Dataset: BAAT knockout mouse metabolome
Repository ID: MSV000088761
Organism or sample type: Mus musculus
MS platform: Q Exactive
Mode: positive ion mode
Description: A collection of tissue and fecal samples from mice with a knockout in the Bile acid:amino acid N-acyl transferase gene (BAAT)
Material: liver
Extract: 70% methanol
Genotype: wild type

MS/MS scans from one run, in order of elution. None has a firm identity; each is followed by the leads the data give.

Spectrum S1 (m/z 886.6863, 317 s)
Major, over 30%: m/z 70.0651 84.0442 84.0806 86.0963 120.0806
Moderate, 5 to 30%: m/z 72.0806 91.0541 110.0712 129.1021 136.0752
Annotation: Small ions: 110.0712 C5H8N3+, 91.0541 C7H7+, 86.0963 C5H12N+, 84.0806 C5H10N+, 84.0442 C4H6NO+, 72.0806 C4H10N+, 70.0651 C4H8N+. Possible markers: 110.0712 (histidine immonium), 86.0963 (leucine or isoleucine immonium), 84.0806 (lysine or pipecolate immonium). Formula: undetermined. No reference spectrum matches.

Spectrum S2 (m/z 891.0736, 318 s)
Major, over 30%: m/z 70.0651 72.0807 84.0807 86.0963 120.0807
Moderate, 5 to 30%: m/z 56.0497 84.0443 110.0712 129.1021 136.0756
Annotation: Small ions: 136.0756 C8H10NO+, 110.0712 C5H8N3+, 86.0963 C5H12N+, 84.0807 C5H10N+, 84.0443 C4H6NO+, 72.0807 C4H10N+, 70.0651 C4H8N+, 56.0497 C3H6N+. Possible markers: 110.0712 (histidine immonium), 86.0963 (leucine or isoleucine immonium), 84.0807 (lysine or pipecolate immonium). Formula: undetermined. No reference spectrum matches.

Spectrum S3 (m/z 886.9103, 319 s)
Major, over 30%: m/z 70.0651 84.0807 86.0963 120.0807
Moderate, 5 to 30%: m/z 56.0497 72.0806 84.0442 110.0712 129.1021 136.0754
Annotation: Small ions: 136.0754 C8H10NO+, 110.0712 C5H8N3+, 86.0963 C5H12N+, 84.0807 C5H10N+, 84.0442 C4H6NO+, 72.0806 C4H10N+, 70.0651 C4H8N+, 56.0497 C3H6N+. Possible markers: 136.0754 (tyrosine immonium), 110.0712 (histidine immonium), 86.0963 (leucine or isoleucine immonium). Formula: undetermined. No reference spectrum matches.

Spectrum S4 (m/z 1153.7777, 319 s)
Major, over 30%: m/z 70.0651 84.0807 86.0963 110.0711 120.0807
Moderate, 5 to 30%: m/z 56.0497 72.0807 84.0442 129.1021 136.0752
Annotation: Small ions: 110.0711 C5H8N3+, 86.0963 C5H12N+, 84.0807 C5H10N+, 84.0442 C4H6NO+, 72.0807 C4H10N+, 70.0651 C4H8N+, 56.0497 C3H6N+. Possible markers: 110.0711 (histidine immonium), 86.0963 (leucine or isoleucine immonium), 84.0807 (lysine or pipecolate immonium). Formula: undetermined. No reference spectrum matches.

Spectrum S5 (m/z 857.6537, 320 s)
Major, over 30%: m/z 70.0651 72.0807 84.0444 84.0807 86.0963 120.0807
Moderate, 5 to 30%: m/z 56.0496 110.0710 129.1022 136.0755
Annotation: Small ions: 136.0755 C8H10NO+, 110.0710 C5H8N3+, 86.0963 C5H12N+, 84.0807 C5H10N+, 84.0444 C4H6NO+, 72.0807 C4H10N+, 70.0651 C4H8N+, 56.0496 C3H6N+. Possible markers: 110.0710 (histidine immonium), 86.0963 (leucine or isoleucine immonium), 84.0807 (lysine or pipecolate immonium). Formula: undetermined. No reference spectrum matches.

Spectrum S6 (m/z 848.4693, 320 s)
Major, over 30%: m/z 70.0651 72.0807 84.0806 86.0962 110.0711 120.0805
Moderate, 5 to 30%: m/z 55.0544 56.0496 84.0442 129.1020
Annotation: Small ions: 110.0711 C5H8N3+, 86.0962 C5H12N+, 84.0806 C5H10N+, 84.0442 C4H6NO+, 72.0807 C4H10N+, 70.0651 C4H8N+, 56.0496 C3H6N+, 55.0544 C4H7+. Possible markers: 110.0711 (histidine immonium), 86.0962 (leucine or isoleucine immonium), 84.0806 (lysine or pipecolate immonium). Formula: undetermined. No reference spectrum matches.

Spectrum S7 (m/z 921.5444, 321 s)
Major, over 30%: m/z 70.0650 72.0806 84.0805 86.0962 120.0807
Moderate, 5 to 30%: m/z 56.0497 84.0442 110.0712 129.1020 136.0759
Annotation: Small ions: 136.0759 C8H10NO+, 110.0712 C5H8N3+, 86.0962 C5H12N+, 84.0805 C5H10N+, 84.0442 C4H6NO+, 72.0806 C4H10N+, 70.0650 C4H8N+, 56.0497 C3H6N+. Possible markers: 136.0759 (tyrosine immonium), 110.0712 (histidine immonium), 86.0962 (leucine or isoleucine immonium). Formula: undetermined. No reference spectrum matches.

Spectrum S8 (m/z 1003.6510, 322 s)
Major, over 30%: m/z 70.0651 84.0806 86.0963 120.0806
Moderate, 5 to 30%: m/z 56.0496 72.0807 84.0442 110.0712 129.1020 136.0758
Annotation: Small ions: 136.0758 C8H10NO+, 110.0712 C5H8N3+, 86.0963 C5H12N+, 84.0806 C5H10N+, 84.0442 C4H6NO+, 72.0807 C4H10N+, 70.0651 C4H8N+, 56.0496 C3H6N+. Possible markers: 110.0712 (histidine immonium), 86.0963 (leucine or isoleucine immonium), 84.0806 (lysine or pipecolate immonium). Formula: undetermined. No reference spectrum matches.

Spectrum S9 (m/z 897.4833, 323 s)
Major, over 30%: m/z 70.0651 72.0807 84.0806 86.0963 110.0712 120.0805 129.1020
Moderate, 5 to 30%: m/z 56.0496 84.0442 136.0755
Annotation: Small ions: 136.0755 C8H10NO+, 110.0712 C5H8N3+, 86.0963 C5H12N+, 84.0806 C5H10N+, 84.0442 C4H6NO+, 72.0807 C4H10N+, 70.0651 C4H8N+, 56.0496 C3H6N+. Possible markers: 136.0755 (tyrosine immonium), 110.0712 (histidine immonium), 86.0963 (leucine or isoleucine immonium). Formula: undetermined. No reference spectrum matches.

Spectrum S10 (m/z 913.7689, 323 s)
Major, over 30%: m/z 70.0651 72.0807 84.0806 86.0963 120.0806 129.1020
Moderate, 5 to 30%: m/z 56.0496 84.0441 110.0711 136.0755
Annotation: Small ions: 136.0755 C8H10NO+, 110.0711 C5H8N3+, 86.0963 C5H12N+, 84.0806 C5H10N+, 84.0441 C4H6NO+, 72.0807 C4H10N+, 70.0651 C4H8N+, 56.0496 C3H6N+. Possible markers: 136.0755 (tyrosine immonium), 110.0711 (histidine immonium), 86.0963 (leucine or isoleucine immonium). Formula: undetermined. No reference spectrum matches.

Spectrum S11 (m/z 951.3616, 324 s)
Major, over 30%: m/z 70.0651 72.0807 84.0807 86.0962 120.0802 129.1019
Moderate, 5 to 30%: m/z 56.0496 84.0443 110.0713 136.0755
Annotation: Small ions: 136.0755 C8H10NO+, 110.0713 C5H8N3+, 86.0962 C5H12N+, 84.0807 C5H10N+, 84.0443 C4H6NO+, 72.0807 C4H10N+, 70.0651 C4H8N+, 56.0496 C3H6N+. Possible markers: 136.0755 (tyrosine immonium), 110.0713 (histidine immonium), 86.0962 (leucine or isoleucine immonium). Formula: undetermined. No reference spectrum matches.

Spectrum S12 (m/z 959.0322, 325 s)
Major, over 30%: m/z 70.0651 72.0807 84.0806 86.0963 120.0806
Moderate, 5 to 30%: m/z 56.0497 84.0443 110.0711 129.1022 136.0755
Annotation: Small ions: 136.0755 C8H10NO+, 110.0711 C5H8N3+, 86.0963 C5H12N+, 84.0806 C5H10N+, 84.0443 C4H6NO+, 72.0807 C4H10N+, 70.0651 C4H8N+, 56.0497 C3H6N+. Possible markers: 136.0755 (tyrosine immonium), 110.0711 (histidine immonium), 86.0963 (leucine or isoleucine immonium). Formula: undetermined. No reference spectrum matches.

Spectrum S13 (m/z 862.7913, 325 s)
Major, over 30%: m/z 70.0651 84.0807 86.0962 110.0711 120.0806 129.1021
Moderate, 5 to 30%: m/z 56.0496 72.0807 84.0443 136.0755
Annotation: Small ions: 136.0755 C8H10NO+, 110.0711 C5H8N3+, 86.0962 C5H12N+, 84.0807 C5H10N+, 84.0443 C4H6NO+, 72.0807 C4H10N+, 70.0651 C4H8N+, 56.0496 C3H6N+. Possible markers: 136.0755 (tyrosine immonium), 110.0711 (histidine immonium), 86.0962 (leucine or isoleucine immonium). Formula: undetermined. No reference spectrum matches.

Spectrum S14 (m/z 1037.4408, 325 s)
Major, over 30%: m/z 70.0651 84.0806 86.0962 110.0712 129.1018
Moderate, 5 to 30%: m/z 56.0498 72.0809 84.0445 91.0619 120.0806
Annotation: Small ions: 110.0712 C5H8N3+, 86.0962 C5H12N+, 84.0806 C5H10N+, 84.0445 C4H6NO+, 72.0809 C4H10N+, 70.0651 C4H8N+, 56.0498 C3H6N+. Possible markers: 110.0712 (histidine immonium), 86.0962 (leucine or isoleucine immonium), 84.0806 (lysine or pipecolate immonium). Formula: undetermined. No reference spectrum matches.

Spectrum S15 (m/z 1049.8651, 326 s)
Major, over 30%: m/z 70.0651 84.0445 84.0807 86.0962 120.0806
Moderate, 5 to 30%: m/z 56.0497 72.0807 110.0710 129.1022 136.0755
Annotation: Small ions: 136.0755 C8H10NO+, 110.0710 C5H8N3+, 86.0962 C5H12N+, 84.0807 C5H10N+, 84.0445 C4H6NO+, 72.0807 C4H10N+, 70.0651 C4H8N+, 56.0497 C3H6N+. Possible markers: 136.0755 (tyrosine immonium), 110.0710 (histidine immonium), 86.0962 (leucine or isoleucine immonium). Formula: undetermined. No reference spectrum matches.

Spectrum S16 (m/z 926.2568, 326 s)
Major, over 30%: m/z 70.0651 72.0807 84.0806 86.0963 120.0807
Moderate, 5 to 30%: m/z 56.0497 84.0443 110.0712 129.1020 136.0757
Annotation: Small ions: 136.0757 C8H10NO+, 110.0712 C5H8N3+, 86.0963 C5H12N+, 84.0806 C5H10N+, 84.0443 C4H6NO+, 72.0807 C4H10N+, 70.0651 C4H8N+, 56.0497 C3H6N+. Possible markers: 136.0757 (tyrosine immonium), 110.0712 (histidine immonium), 86.0963 (leucine or isoleucine immonium). Formula: undetermined. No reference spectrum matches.

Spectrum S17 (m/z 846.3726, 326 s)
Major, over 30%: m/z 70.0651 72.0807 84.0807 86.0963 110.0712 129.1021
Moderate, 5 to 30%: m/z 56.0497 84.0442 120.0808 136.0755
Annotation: Small ions: 136.0755 C8H10NO+, 110.0712 C5H8N3+, 86.0963 C5H12N+, 84.0807 C5H10N+, 84.0442 C4H6NO+, 72.0807 C4H10N+, 70.0651 C4H8N+, 56.0497 C3H6N+. Possible markers: 110.0712 (histidine immonium), 86.0963 (leucine or isoleucine immonium), 84.0807 (lysine or pipecolate immonium). Formula: undetermined. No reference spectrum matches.

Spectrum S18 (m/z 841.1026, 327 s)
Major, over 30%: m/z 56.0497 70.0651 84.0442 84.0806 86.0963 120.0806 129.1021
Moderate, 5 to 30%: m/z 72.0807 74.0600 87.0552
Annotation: Small ions: 87.0552 C3H7N2O+, 86.0963 C5H12N+, 84.0806 C5H10N+, 84.0442 C4H6NO+, 74.0600 C3H8NO+, 72.0807 C4H10N+, 70.0651 C4H8N+, 56.0497 C3H6N+. Possible markers: 86.0963 (leucine or isoleucine immonium), 84.0806 (lysine or pipecolate immonium), 84.0442 (glutamate or glutamine fragment). Formula: undetermined. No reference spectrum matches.

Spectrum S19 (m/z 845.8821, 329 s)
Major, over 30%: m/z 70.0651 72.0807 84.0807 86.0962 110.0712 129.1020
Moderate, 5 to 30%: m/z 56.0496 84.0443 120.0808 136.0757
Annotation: Small ions: 136.0757 C8H10NO+, 110.0712 C5H8N3+, 86.0962 C5H12N+, 84.0807 C5H10N+, 84.0443 C4H6NO+, 72.0807 C4H10N+, 70.0651 C4H8N+, 56.0496 C3H6N+. Possible markers: 110.0712 (histidine immonium), 86.0962 (leucine or isoleucine immonium), 84.0807 (lysine or pipecolate immonium). Formula: undetermined. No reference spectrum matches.

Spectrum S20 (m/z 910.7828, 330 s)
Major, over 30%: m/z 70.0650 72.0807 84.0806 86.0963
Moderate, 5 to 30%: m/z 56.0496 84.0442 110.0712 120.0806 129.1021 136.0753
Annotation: Small ions: 136.0753 C8H10NO+, 110.0712 C5H8N3+, 86.0963 C5H12N+, 84.0806 C5H10N+, 84.0442 C4H6NO+, 72.0807 C4H10N+, 70.0650 C4H8N+, 56.0496 C3H6N+. Possible markers: 110.0712 (histidine immonium), 86.0963 (leucine or isoleucine immonium), 84.0806 (lysine or pipecolate immonium). Formula: undetermined. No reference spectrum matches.

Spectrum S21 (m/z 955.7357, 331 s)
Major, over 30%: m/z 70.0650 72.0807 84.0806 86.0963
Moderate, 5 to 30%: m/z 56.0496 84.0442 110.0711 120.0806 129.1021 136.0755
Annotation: Small ions: 136.0755 C8H10NO+, 110.0711 C5H8N3+, 86.0963 C5H12N+, 84.0806 C5H10N+, 84.0442 C4H6NO+, 72.0807 C4H10N+, 70.0650 C4H8N+, 56.0496 C3H6N+. Possible markers: 110.0711 (histidine immonium), 86.0963 (leucine or isoleucine immonium), 84.0806 (lysine or pipecolate immonium). Formula: undetermined. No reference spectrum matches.

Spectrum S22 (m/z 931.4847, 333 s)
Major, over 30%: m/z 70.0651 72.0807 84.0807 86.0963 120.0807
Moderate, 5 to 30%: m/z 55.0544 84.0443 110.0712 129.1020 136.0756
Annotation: Small ions: 136.0756 C8H10NO+, 110.0712 C5H8N3+, 86.0963 C5H12N+, 84.0807 C5H10N+, 84.0443 C4H6NO+, 72.0807 C4H10N+, 70.0651 C4H8N+, 55.0544 C4H7+. Possible markers: 110.0712 (histidine immonium), 86.0963 (leucine or isoleucine immonium), 84.0807 (lysine or pipecolate immonium). Formula: undetermined. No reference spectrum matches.

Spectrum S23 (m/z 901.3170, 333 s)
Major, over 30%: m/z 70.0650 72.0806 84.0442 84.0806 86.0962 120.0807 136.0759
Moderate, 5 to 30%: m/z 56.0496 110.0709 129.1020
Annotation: Small ions: 136.0759 C8H10NO+, 110.0709 C5H8N3+, 86.0962 C5H12N+, 84.0806 C5H10N+, 84.0442 C4H6NO+, 72.0806 C4H10N+, 70.0650 C4H8N+, 56.0496 C3H6N+. Possible markers: 136.0759 (tyrosine immonium), 110.0709 (histidine immonium), 86.0962 (leucine or isoleucine immonium). Formula: undetermined. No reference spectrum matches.

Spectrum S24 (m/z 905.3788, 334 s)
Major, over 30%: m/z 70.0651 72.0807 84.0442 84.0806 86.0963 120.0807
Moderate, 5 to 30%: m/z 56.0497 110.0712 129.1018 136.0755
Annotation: Small ions: 136.0755 C8H10NO+, 110.0712 C5H8N3+, 86.0963 C5H12N+, 84.0806 C5H10N+, 84.0442 C4H6NO+, 72.0807 C4H10N+, 70.0651 C4H8N+, 56.0497 C3H6N+. Possible markers: 136.0755 (tyrosine immonium), 110.0712 (histidine immonium), 86.0963 (leucine or isoleucine immonium). Formula: undetermined. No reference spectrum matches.

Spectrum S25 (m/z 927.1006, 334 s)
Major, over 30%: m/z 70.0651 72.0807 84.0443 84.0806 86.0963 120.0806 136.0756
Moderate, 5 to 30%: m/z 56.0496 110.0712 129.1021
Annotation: Small ions: 136.0756 C8H10NO+, 110.0712 C5H8N3+, 86.0963 C5H12N+, 84.0806 C5H10N+, 84.0443 C4H6NO+, 72.0807 C4H10N+, 70.0651 C4H8N+, 56.0496 C3H6N+. Possible markers: 136.0756 (tyrosine immonium), 110.0712 (histidine immonium), 86.0963 (leucine or isoleucine immonium). Formula: undetermined. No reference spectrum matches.

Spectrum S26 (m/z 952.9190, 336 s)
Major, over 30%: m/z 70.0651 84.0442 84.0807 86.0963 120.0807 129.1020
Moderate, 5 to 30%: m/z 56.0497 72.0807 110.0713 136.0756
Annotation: Small ions: 136.0756 C8H10NO+, 110.0713 C5H8N3+, 86.0963 C5H12N+, 84.0807 C5H10N+, 84.0442 C4H6NO+, 72.0807 C4H10N+, 70.0651 C4H8N+, 56.0497 C3H6N+. Possible markers: 136.0756 (tyrosine immonium), 110.0713 (histidine immonium), 86.0963 (leucine or isoleucine immonium). Formula: undetermined. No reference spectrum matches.

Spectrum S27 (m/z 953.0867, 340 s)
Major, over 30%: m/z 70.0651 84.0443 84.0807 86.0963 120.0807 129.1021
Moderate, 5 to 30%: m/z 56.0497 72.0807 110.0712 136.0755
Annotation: Small ions: 136.0755 C8H10NO+, 110.0712 C5H8N3+, 86.0963 C5H12N+, 84.0807 C5H10N+, 84.0443 C4H6NO+, 72.0807 C4H10N+, 70.0651 C4H8N+, 56.0497 C3H6N+. Possible markers: 136.0755 (tyrosine immonium), 86.0963 (leucine or isoleucine immonium), 84.0807 (lysine or pipecolate immonium). Formula: undetermined. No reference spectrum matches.

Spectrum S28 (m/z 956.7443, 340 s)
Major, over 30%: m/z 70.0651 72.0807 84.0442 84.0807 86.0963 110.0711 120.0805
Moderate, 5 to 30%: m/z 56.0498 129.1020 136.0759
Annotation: Small ions: 136.0759 C8H10NO+, 110.0711 C5H8N3+, 86.0963 C5H12N+, 84.0807 C5H10N+, 84.0442 C4H6NO+, 72.0807 C4H10N+, 70.0651 C4H8N+, 56.0498 C3H6N+. Possible markers: 136.0759 (tyrosine immonium), 110.0711 (histidine immonium), 86.0963 (leucine or isoleucine immonium). Formula: undetermined. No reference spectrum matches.

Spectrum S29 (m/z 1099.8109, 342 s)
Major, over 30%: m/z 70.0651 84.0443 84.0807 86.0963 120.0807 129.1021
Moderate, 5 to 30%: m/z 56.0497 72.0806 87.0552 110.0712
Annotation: Small ions: 110.0712 C5H8N3+, 87.0552 C3H7N2O+, 86.0963 C5H12N+, 84.0807 C5H10N+, 84.0443 C4H6NO+, 72.0806 C4H10N+, 70.0651 C4H8N+, 56.0497 C3H6N+. Possible markers: 110.0712 (histidine immonium), 86.0963 (leucine or isoleucine immonium), 84.0807 (lysine or pipecolate immonium). Formula: undetermined. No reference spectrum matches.

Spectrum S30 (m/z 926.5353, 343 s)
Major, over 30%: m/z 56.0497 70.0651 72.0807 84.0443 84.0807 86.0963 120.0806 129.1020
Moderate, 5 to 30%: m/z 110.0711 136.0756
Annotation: Small ions: 136.0756 C8H10NO+, 110.0711 C5H8N3+, 86.0963 C5H12N+, 84.0807 C5H10N+, 84.0443 C4H6NO+, 72.0807 C4H10N+, 70.0651 C4H8N+, 56.0497 C3H6N+. Possible markers: 136.0756 (tyrosine immonium), 110.0711 (histidine immonium), 86.0963 (leucine or isoleucine immonium). Formula: undetermined. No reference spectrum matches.
